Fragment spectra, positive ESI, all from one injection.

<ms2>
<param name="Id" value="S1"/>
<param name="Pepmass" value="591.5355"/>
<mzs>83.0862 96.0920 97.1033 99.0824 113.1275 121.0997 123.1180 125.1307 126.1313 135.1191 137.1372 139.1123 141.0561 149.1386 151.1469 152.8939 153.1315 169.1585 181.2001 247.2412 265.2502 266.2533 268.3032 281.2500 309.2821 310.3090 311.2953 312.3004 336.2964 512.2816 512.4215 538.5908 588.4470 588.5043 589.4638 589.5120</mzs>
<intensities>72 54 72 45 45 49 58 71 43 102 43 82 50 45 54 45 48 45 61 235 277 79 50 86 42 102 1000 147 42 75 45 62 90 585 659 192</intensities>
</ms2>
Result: Best ion formula, uncertain: C38H71O4+. Eluted at 13.8 min.

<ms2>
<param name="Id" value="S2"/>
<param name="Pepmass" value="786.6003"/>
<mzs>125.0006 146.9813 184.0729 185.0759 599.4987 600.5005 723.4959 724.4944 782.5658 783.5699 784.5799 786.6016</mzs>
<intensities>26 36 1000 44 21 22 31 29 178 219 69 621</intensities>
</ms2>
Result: Composition C44H85NO8P+; not identified further. A better scan would help confirm this. Eluted at 10.7 min.
Assigned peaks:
  184.0729: C5H15NO4P+
  786.6016: precursor

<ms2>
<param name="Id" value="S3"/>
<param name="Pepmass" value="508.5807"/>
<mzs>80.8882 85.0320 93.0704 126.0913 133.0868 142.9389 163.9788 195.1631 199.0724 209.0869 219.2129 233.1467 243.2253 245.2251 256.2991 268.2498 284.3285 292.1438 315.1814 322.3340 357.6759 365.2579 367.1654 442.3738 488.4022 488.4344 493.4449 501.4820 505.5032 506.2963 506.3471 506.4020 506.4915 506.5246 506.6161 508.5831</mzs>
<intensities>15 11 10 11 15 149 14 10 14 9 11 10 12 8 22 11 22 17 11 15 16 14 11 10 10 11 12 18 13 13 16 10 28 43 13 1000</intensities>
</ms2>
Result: Best ion formula, uncertain: C35H74N+. Eluted at 12.8 min.

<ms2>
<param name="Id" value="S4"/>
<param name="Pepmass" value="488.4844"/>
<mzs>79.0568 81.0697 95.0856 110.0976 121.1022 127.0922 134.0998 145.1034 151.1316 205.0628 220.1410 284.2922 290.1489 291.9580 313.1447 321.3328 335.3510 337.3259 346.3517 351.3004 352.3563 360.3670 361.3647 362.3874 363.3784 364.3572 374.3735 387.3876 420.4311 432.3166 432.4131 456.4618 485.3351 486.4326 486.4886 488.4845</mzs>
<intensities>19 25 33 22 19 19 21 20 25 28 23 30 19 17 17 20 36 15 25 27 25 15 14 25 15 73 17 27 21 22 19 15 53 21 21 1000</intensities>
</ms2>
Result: Fragments with one fitting formula: 121.1022 C9H13+, 95.0856 C7H11+, 81.0697 C6H9+. Eluted at 14.2 min.

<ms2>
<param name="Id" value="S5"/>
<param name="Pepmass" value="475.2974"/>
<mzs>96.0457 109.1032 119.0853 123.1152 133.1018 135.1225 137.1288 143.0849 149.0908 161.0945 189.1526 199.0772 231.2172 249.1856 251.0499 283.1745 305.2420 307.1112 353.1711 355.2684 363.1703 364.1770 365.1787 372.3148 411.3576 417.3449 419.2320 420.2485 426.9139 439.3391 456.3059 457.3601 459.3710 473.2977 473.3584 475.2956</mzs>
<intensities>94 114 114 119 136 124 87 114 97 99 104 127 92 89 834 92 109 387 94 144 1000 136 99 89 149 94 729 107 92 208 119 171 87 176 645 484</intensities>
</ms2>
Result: Best ion formula, uncertain: C28H44O4P+. Eluted at 9.6 min.

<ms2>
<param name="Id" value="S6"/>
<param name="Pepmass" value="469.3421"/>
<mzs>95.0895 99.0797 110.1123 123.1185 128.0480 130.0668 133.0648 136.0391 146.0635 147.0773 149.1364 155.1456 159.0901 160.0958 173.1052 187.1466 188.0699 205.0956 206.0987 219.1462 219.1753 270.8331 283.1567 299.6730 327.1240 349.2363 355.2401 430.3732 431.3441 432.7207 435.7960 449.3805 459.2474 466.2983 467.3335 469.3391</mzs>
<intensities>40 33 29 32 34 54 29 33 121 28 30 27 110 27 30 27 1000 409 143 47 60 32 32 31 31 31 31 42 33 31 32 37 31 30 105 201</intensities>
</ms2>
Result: A weak lead: FA 18:1 amide of tryptophan, C29H44N2O3, [M+H]+. A better scan would help confirm this. Eluted at 10.1 min.
Assigned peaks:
  188.0699: C11H10NO2+
  219.1753: C15H23O+

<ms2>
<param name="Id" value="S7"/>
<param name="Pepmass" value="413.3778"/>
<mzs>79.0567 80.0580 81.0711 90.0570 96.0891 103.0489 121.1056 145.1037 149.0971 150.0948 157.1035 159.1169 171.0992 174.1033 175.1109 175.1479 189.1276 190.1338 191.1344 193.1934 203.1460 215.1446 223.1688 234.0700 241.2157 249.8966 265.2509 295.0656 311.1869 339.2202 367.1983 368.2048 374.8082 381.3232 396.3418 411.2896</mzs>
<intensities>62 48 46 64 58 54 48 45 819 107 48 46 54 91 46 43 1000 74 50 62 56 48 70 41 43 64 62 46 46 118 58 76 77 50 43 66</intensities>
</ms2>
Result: Best ion formula, uncertain: C29H49O+. Eluted at 9.6 min.
Assigned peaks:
  149.0971: C10H13O+
  159.1169: C12H15+
  175.1109: C12H15O+
  175.1479: C13H19+
  189.1276: C13H17O+

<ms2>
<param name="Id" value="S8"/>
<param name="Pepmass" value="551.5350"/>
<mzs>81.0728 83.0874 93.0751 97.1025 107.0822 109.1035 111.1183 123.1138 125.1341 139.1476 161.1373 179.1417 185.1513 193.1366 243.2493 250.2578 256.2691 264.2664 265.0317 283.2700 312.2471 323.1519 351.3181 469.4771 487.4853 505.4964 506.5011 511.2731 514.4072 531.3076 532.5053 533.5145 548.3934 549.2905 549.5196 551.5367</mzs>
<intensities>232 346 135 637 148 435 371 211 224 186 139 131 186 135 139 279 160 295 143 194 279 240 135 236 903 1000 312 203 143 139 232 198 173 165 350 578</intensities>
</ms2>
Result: Best ion formula, uncertain: C36H71O3+. A better scan would help confirm this. Some main peaks are unassigned, so the spectrum may be mixed. Eluted at 13.5 min.

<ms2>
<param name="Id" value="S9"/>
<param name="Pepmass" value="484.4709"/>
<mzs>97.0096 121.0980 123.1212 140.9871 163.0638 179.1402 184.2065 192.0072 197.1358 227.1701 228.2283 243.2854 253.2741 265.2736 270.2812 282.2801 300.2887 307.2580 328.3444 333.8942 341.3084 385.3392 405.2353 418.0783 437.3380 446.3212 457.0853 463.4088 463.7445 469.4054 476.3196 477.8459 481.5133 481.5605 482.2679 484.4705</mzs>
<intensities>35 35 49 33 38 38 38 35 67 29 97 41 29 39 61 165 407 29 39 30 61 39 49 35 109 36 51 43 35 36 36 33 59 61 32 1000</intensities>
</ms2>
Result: Best ion formula, uncertain: C30H62NO3+. Eluted at 11.5 min.

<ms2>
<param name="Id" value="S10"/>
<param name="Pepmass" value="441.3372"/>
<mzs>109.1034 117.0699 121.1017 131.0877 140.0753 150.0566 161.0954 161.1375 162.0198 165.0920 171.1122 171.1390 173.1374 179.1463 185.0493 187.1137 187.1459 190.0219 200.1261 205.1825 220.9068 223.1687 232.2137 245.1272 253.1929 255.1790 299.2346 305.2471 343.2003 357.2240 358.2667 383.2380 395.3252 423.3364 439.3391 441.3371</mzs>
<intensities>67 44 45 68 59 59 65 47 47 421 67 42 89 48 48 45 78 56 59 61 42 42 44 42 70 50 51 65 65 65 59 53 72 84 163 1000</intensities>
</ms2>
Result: Fragments with one fitting formula: 171.1390 C10H19O2+, 165.0920 C10H13O2+, 121.1017 C9H13+, 117.0699 C9H9+. Eluted at 9.7 min.

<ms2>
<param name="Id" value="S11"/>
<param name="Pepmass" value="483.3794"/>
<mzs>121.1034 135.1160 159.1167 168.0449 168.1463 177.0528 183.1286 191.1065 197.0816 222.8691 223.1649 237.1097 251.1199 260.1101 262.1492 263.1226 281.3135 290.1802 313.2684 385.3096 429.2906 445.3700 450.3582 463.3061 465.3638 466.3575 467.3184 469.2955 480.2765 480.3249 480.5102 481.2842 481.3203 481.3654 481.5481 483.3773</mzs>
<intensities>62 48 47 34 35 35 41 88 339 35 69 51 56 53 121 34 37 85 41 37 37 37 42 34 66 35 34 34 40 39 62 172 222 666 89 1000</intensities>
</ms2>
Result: Fragments with one fitting formula: 159.1167 C12H15+, 135.1160 C10H15+. Eluted at 9.7 min.

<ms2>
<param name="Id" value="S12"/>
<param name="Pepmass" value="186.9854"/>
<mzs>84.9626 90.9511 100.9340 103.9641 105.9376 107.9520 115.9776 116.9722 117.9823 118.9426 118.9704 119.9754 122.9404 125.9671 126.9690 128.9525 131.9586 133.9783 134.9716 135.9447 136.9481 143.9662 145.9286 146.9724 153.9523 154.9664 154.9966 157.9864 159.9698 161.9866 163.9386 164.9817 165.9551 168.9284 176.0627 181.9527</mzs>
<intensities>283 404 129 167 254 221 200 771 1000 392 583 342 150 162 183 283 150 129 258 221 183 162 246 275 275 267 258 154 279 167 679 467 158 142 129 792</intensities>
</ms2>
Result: Reads as inorganic or metal-containing ion. Eluted at 15.0 min.

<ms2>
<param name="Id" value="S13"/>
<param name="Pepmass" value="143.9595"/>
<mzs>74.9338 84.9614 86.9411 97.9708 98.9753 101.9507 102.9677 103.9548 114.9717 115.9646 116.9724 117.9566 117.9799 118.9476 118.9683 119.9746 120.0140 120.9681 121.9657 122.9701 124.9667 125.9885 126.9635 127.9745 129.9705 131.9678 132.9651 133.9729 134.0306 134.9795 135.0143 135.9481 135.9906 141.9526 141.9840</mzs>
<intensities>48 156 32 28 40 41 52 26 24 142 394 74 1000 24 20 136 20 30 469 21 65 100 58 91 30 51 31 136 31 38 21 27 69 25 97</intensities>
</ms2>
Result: Reads as inorganic or metal-containing ion. Eluted at 14.7 min.

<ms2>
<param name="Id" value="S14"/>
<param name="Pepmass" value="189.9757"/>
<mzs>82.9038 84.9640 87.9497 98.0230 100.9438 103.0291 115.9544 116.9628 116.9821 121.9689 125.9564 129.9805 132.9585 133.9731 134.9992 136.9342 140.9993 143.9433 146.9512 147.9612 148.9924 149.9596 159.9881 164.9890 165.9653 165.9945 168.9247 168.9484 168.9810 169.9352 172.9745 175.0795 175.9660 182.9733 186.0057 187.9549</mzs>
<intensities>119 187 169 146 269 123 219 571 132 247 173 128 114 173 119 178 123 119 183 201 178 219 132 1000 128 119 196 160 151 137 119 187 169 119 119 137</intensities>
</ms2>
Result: Reads as inorganic or metal-containing ion. Eluted at 15.0 min.

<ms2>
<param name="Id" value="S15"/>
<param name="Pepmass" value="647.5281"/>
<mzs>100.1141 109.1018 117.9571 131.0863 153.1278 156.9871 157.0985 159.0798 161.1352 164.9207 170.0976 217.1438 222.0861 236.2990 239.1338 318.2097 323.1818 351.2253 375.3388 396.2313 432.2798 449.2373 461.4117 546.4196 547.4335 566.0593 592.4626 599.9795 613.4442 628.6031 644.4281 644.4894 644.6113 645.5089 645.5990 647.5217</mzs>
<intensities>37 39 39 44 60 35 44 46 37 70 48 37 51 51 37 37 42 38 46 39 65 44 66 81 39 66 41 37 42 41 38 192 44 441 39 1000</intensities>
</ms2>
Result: Fragments with one fitting formula: 170.0976 C12H12N+, 153.1278 C10H17O+, 131.0863 C10H11+, 109.1018 C8H13+. Eluted at 12.6 min.

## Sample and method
Organism or sample type: Mus musculus
Acquired on: maXis
Preparation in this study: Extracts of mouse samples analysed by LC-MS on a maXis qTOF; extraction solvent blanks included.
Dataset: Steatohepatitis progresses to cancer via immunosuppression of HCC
